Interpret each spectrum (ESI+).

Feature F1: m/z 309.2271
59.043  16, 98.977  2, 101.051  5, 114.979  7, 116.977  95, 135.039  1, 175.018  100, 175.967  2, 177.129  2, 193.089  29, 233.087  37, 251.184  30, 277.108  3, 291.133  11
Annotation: Best ion formula, uncertain: C15H33O6+. This scan alone may not settle the call. Some main peaks are unassigned, so the spectrum may be mixed. It comes off at 3.0 min.

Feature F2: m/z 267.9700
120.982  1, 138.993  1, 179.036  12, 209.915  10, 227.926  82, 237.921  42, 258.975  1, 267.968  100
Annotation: Reads as inorganic or metal-containing ion. It comes off at 3.0 min.

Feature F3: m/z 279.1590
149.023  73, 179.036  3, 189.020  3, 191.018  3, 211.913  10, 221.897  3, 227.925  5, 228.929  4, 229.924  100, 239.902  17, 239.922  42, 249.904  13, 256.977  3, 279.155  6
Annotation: Best ion formula, uncertain: C16H23O4+. Some main peaks are unassigned, so the spectrum may be mixed. It comes off at 3.1 min.

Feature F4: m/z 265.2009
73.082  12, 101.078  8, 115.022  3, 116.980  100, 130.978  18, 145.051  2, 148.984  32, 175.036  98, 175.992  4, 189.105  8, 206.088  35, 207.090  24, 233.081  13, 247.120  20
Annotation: The ion is C13H29O5+. This scan alone may not settle the call. Some main peaks are unassigned, so the spectrum may be mixed. It comes off at 3.1 min.

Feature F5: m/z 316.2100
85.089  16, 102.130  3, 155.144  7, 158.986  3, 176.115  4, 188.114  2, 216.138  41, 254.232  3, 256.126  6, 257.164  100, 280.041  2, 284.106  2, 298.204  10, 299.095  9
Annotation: Best ion formula, uncertain: C16H30NO5+. This scan alone may not settle the call. It comes off at 3.2 min.

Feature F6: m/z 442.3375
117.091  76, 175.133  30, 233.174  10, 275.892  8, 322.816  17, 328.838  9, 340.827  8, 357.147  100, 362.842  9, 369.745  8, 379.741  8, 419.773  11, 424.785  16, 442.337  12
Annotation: Assigned ions: 175.133 C9H19O3+, 117.091 C6H13O2+. Best ion formula, uncertain: C21H48NO8+. It comes off at 3.3 min.

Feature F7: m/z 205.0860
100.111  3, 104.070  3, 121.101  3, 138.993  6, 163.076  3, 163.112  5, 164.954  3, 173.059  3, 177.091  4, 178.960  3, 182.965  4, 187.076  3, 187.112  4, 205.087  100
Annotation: The ion is C12H13O3+. This scan alone may not settle the call. It comes off at 3.3 min.

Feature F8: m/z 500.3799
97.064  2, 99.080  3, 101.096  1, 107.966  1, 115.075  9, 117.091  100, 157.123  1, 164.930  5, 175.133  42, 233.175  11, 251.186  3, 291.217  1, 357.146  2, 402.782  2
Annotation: Main product ions: 233.175 C12H25O4+, 175.133 C9H19O3+, 117.091 C6H13O2+, 115.075 C6H11O2+. [M+NH4]+ of C24H50O9, probably PPG (8), CC(O)COC(C)COC(C)COC(C)COC(C)COC(C)COC(C)COC(C)CO. Class: Organooxygen compounds. It comes off at 3.4 min.
Candidates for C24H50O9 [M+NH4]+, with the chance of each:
PPG (8), CC(O)COC(C)COC(C)COC(C)COC(C)COC(C)COC(C)COC(C)CO, p=79%
other, p=21%

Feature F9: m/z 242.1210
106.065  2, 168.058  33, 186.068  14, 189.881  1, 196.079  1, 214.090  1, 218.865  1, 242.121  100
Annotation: Best ion formula, uncertain: C12H20NO2S+. This scan alone may not settle the call. It comes off at 3.4 min.

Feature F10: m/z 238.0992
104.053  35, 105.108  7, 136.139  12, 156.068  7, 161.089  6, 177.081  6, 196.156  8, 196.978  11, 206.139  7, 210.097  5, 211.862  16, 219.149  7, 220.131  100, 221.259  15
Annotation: Best ion formula, uncertain: C13H17ClNO+. Another ion of the same compound would help confirm this. Some main peaks are unassigned, so the spectrum may be mixed. It comes off at 3.6 min.

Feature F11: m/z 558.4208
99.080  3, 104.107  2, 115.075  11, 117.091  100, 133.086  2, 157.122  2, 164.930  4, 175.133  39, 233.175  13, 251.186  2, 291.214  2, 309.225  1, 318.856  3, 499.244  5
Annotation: Tentatively PPG (9), CC(O)COC(C)COC(C)COC(C)COC(C)COC(C)COC(C)COC(C)COC(C)CO (C27H56O10, [M+NH4]+). Class: Organooxygen compounds. It comes off at 3.6 min.
Candidates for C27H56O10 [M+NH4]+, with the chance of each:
PPG (9), CC(O)COC(C)COC(C)COC(C)COC(C)COC(C)COC(C)COC(C)COC(C)CO, p=67%
other, p=33%

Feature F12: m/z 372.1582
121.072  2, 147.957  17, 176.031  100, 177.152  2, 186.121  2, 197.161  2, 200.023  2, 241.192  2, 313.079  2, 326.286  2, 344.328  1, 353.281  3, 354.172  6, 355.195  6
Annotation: The ion is C19H23ClN5O+. This scan alone may not settle the call. Some main peaks are unassigned, so the spectrum may be mixed. It comes off at 3.7 min.

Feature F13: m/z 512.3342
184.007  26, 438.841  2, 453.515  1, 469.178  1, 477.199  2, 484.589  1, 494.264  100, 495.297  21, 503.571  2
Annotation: Best ion formula, uncertain: C24H51NO8P+. Some main peaks are unassigned, so the spectrum may be mixed. It comes off at 3.7 min.

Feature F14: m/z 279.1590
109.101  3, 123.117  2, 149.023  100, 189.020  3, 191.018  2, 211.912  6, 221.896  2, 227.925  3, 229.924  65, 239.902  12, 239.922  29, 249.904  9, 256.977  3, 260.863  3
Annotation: [M+H]+ of C16H22O4; probably Dibutyl phthalate, CCCCOC(=O)c1ccccc1C(=O)OCCCC or a near isomer. It comes off at 3.8 min.

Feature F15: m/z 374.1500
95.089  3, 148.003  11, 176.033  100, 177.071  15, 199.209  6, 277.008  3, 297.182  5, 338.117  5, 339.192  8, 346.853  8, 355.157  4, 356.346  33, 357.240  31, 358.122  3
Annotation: Best ion formula, uncertain: C19H21FN3O4+. It comes off at 3.8 min.

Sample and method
MS platform: LTQ Velos ETD
Preparation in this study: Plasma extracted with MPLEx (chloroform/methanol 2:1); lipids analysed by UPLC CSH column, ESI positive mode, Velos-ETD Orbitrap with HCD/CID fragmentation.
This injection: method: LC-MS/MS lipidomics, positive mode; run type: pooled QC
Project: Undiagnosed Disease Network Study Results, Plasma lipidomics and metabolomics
